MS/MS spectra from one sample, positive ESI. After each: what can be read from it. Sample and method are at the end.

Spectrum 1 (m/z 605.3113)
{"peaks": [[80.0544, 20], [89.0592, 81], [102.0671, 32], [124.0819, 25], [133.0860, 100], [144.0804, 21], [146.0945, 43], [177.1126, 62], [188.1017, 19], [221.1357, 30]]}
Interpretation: Fragments with one fitting formula: 144.0804 C10H10N+, 133.0860 C6H13O3+, 89.0592 C4H9O2+. Observed at 4.6 min.

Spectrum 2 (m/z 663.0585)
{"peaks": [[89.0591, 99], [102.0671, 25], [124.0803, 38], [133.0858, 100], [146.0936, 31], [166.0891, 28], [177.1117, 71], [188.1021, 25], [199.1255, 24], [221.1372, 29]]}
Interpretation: Fragments with one fitting formula: 133.0858 C6H13O3+, 89.0591 C4H9O2+. Observed at 4.6 min.

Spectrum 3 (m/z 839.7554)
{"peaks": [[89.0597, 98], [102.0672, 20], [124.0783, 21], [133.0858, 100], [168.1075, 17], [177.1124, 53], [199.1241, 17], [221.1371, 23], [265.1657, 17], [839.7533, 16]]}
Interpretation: Fragments with one fitting formula: 133.0858 C6H13O3+, 89.0597 C4H9O2+. Observed at 4.5 min.

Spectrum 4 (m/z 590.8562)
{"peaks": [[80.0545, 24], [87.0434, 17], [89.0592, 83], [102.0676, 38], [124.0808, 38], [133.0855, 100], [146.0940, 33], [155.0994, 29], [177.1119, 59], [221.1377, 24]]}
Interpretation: Fragments with one fitting formula: 133.0855 C6H13O3+, 89.0592 C4H9O2+, 87.0434 C4H7O2+. Observed at 4.5 min.

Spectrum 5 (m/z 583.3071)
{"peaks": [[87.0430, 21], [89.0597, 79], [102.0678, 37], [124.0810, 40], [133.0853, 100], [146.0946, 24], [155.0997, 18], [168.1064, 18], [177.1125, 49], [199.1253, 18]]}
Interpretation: Fragments with one fitting formula: 133.0853 C6H13O3+, 89.0597 C4H9O2+. Observed at 4.6 min.

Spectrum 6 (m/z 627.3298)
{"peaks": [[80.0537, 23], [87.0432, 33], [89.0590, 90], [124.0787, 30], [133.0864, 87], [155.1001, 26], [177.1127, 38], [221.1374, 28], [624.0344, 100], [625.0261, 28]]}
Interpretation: Fragments with one fitting formula: 89.0590 C4H9O2+. Observed at 4.6 min.

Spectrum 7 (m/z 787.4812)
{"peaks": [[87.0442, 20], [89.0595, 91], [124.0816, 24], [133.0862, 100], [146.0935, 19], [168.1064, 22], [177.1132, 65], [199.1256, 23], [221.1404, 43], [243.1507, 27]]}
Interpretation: Fragments with one fitting formula: 89.0595 C4H9O2+, 87.0442 C4H7O2+. Observed at 4.5 min.

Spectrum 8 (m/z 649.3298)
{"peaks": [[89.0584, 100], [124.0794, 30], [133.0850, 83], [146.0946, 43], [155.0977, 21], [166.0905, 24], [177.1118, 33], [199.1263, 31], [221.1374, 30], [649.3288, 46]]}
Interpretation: Unassigned. Observed at 4.6 min.

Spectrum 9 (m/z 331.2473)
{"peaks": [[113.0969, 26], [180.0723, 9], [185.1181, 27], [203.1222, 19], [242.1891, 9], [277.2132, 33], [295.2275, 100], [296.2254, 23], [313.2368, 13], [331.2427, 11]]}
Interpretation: Ion formula probably C18H35O5+. Observed at 4.6 min.

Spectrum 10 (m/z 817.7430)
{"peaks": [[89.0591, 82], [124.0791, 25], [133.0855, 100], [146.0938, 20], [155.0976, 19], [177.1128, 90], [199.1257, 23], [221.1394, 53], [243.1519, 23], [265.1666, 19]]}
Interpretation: Fragments with one fitting formula: 133.0855 C6H13O3+, 89.0591 C4H9O2+. Observed at 4.5 min.

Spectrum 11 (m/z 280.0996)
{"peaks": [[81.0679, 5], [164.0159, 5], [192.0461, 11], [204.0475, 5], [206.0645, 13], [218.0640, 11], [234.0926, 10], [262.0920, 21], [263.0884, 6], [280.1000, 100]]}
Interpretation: Composition C14H18NO3S+; not identified further. A better scan would help confirm this. Observed at 4.5 min.

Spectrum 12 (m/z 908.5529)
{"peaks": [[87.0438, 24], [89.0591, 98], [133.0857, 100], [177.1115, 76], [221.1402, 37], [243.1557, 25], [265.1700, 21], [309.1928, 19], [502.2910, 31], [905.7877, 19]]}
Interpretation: Fragments with one fitting formula: 133.0857 C6H13O3+, 89.0591 C4H9O2+, 87.0438 C4H7O2+. Observed at 4.5 min.

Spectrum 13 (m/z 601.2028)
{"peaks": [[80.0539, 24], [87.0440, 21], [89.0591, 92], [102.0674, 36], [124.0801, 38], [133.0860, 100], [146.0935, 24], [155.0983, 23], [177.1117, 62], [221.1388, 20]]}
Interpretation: Fragments with one fitting formula: 133.0860 C6H13O3+, 89.0591 C4H9O2+, 87.0440 C4H7O2+. Observed at 4.5 min.

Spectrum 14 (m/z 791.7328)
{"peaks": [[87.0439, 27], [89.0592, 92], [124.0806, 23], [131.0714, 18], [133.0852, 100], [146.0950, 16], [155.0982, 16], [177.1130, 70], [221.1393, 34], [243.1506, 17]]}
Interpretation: Fragments with one fitting formula: 133.0852 C6H13O3+, 89.0592 C4H9O2+, 87.0439 C4H7O2+. Observed at 4.5 min.

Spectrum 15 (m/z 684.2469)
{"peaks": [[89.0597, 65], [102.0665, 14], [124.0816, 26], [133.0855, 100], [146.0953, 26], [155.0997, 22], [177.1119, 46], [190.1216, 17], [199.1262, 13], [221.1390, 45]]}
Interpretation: Fragments with one fitting formula: 133.0855 C6H13O3+, 89.0597 C4H9O2+. Observed at 4.6 min.

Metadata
Source: Homo sapiens
Acquired on: maXis
Study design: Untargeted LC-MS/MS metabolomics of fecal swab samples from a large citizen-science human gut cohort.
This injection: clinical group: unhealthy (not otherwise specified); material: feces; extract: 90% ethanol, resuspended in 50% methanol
Data set: AmericanGut3K dataset
